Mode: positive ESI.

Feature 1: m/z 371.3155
(129.055 100) [C6H9O3+] (111.044 86) [C6H7O2+] (101.060 40) [C5H9O2+] (209.078 15) (147.065 11) [C6H11O4+] (123.041 9) (133.086 6) (211.095 6) (283.114 5) (371.315 4) [C22H43O4+ precursor]
Assignment: Tentatively Di(2-ethylhexyl) adipate, CCCCC(CC)COC(=O)CCCCC(=O)OCC(CC)CCCC (C22H42O4, [M+H]+). Estimated probability 0.66. Observed at 12.1 min.
Possible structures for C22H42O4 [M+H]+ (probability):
- Di(2-ethylhexyl) adipate, CCCCC(CC)COC(=O)CCCCC(=O)OCC(CC)CCCC 66%
- Dioctyl adipate, CCCCCCCCOC(=O)CCCCC(=O)OCCCCCCCC 11%
- something else 23%

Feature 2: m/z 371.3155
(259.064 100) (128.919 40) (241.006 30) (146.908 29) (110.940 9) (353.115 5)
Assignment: The ion is C22H43O4+. A better scan would help confirm this. Some main peaks are unassigned, so the spectrum may be mixed. Observed at 12.1 min.

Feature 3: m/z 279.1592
(149.024 100) [C8H5O3+]
Assignment: Tentatively Dibutyl phthalate, CCCCOC(=O)c1ccccc1C(=O)OCCCC or a related isomer (C16H22O4, [M+H]+). Likely class: Benzene and substituted derivatives. Estimated probability 0.52. Observed at 12.1 min.
Possible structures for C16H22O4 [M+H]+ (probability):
- Dibutyl phthalate, CCCCOC(=O)c1ccccc1C(=O)OCCCC 52%
- Diisobutyl phthalate, CC(C)COC(=O)c1ccccc1C(=O)OCC(C)C 7%
- MEHP, CCCCC(CC)COC(=O)c1ccccc1C(=O)O 5%
- something else 36%

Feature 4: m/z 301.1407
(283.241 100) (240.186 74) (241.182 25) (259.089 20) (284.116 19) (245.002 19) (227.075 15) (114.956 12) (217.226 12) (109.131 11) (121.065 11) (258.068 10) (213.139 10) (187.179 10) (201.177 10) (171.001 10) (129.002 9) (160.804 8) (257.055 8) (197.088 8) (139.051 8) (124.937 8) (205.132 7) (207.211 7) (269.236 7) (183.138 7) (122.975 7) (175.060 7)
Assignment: Ion formula probably C16H22NaO4+. A better scan would help confirm this. Some main peaks are unassigned, so the spectrum may be mixed. Observed at 12.2 min.

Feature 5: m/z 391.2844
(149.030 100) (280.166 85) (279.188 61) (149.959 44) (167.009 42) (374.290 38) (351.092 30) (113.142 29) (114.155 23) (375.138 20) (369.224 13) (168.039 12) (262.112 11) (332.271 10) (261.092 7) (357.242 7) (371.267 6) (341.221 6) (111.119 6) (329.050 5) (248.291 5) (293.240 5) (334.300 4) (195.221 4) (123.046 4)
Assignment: Ion formula probably C24H39O4+. A better scan would help confirm this. Some main peaks are unassigned, so the spectrum may be mixed. Observed at 12.2 min.

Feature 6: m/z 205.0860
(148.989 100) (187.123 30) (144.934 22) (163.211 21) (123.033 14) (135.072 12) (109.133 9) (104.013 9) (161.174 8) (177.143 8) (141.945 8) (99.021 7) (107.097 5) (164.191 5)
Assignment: Ion formula probably C12H13O3+. A better scan would help confirm this. Some main peaks are unassigned, so the spectrum may be mixed. Observed at 12.3 min.

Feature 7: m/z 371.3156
(129.055 100) [C6H9O3+] (111.044 100) [C6H7O2+] (101.060 45) [C5H9O2+] (209.079 17) (133.086 10) (123.042 10) (147.066 10) [C6H11O4+] (283.116 9) (211.095 7) (223.095 7) (197.078 6) (137.058 6) (355.070 5) (268.264 5)
Assignment: Tentatively Di(2-ethylhexyl) adipate, CCCCC(CC)COC(=O)CCCCC(=O)OCC(CC)CCCC (C22H42O4, [M+H]+). Estimated probability 0.66. Observed at 12.3 min.
Possible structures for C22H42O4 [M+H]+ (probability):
- Di(2-ethylhexyl) adipate, CCCCC(CC)COC(=O)CCCCC(=O)OCC(CC)CCCC 66%
- Dioctyl adipate, CCCCCCCCOC(=O)CCCCC(=O)OCCCCCCCC 11%
- something else 23%

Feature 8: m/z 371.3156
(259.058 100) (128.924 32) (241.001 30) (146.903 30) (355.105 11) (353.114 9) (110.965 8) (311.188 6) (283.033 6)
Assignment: The ion is C22H43O4+. A better scan would help confirm this. Some main peaks are unassigned, so the spectrum may be mixed. Observed at 12.3 min.

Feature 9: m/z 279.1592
(149.024 100) [C8H5O3+]
Assignment: Tentatively Dibutyl phthalate, CCCCOC(=O)c1ccccc1C(=O)OCCCC or a related isomer (C16H22O4, [M+H]+). Likely class: Benzene and substituted derivatives. Estimated probability 0.51. Observed at 12.3 min.
Possible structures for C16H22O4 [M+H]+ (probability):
- Dibutyl phthalate, CCCCOC(=O)c1ccccc1C(=O)OCCCC 51%
- Diisobutyl phthalate, CC(C)COC(=O)c1ccccc1C(=O)OCC(C)C 7%
- MEHP, CCCCC(CC)COC(=O)c1ccccc1C(=O)O 5%
- something else 37%

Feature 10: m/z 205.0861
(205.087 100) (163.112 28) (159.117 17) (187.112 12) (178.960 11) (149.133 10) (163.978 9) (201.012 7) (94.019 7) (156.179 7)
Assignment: Ion formula probably C12H13O3+. A better scan would help confirm this. Observed at 12.4 min.

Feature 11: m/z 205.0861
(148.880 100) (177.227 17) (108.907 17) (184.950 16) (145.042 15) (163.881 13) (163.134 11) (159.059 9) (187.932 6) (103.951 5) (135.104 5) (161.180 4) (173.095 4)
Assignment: Ion formula probably C12H13O3+. A better scan would help confirm this. Some main peaks are unassigned, so the spectrum may be mixed. Observed at 12.5 min.

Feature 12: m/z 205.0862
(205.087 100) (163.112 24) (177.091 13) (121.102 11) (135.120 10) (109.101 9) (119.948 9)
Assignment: Ion formula probably C12H13O3+. A better scan would help confirm this. Observed at 12.6 min.

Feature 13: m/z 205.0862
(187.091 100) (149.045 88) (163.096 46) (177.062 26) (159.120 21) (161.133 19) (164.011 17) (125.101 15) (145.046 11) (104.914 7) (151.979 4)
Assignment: Ion formula probably C12H13O3+. A better scan would help confirm this. Some main peaks are unassigned, so the spectrum may be mixed. Observed at 12.7 min.

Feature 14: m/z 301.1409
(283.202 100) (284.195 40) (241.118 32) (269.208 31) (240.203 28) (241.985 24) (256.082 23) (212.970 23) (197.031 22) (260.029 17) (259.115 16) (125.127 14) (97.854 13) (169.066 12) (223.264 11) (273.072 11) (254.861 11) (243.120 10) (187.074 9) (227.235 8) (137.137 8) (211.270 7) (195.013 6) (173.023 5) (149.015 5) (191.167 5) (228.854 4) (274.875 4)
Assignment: Ion formula probably C16H22NaO4+. A better scan would help confirm this. Some main peaks are unassigned, so the spectrum may be mixed. Observed at 12.7 min.

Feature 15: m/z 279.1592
(149.023 100) [C8H5O3+]
Assignment: Likely formula C16H22O4 ([M+H]+, ion C16H23O4+). Estimated probability 0.88. Observed at 12.7 min.
Possible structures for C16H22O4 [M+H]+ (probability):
- Dibutyl phthalate, CCCCOC(=O)c1ccccc1C(=O)OCCCC 26%
- Octyl hydrogen phthalate, CCCCCCCCOC(=O)c1ccccc1C(=O)O 7%
- Diisobutyl phthalate, CC(C)COC(=O)c1ccccc1C(=O)OCC(C)C 5%
- something else 62%

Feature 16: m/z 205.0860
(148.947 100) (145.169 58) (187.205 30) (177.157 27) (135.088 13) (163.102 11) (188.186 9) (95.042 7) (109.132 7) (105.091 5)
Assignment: Ion formula probably C12H13O3+. A better scan would help confirm this. Some main peaks are unassigned, so the spectrum may be mixed. Observed at 12.9 min.

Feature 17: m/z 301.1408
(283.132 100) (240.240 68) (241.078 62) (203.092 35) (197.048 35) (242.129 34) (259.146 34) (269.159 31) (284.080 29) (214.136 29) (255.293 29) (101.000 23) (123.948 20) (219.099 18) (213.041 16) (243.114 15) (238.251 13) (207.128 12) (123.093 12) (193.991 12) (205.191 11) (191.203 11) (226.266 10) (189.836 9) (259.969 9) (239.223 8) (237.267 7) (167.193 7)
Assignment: Ion formula probably C16H22NaO4+. Some main peaks are unassigned, so the spectrum may be mixed. Observed at 12.9 min.

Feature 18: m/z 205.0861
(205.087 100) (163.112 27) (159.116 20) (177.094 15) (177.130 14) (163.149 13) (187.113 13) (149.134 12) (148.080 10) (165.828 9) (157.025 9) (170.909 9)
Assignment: Ion formula probably C12H13O3+. A better scan would help confirm this. Observed at 13.0 min.

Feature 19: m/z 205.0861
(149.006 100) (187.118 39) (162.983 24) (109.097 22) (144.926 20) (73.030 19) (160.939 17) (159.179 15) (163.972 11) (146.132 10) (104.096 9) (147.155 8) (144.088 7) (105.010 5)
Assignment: Ion formula probably C12H13O3+. A better scan would help confirm this. Some main peaks are unassigned, so the spectrum may be mixed. Observed at 13.1 min.

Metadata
Acquired on: LTQ Velos ETD
Method: LC-MS/MS lipidomics, positive mode
Run type: blank
Data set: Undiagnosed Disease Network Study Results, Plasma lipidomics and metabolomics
